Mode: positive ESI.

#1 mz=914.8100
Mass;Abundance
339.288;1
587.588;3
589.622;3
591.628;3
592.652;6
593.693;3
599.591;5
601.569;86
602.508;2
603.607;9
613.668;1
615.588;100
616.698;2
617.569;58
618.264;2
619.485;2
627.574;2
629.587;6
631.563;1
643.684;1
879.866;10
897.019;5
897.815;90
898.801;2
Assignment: Best ion formula, uncertain: C58H106NO6+. What was isolated is the M+2 isotope of that ion. tR 70.6 min.

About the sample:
Organism or sample type: Mus musculus
MS platform: LTQ Orbitrap Velos
Preparation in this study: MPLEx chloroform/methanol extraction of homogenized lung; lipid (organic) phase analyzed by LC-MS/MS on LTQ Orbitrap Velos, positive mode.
Material: lung
Method: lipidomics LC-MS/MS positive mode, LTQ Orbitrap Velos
Time: 1 days
Study: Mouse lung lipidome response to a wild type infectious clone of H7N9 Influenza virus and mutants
Tags: omics, lipidomics, H7N9
MassIVE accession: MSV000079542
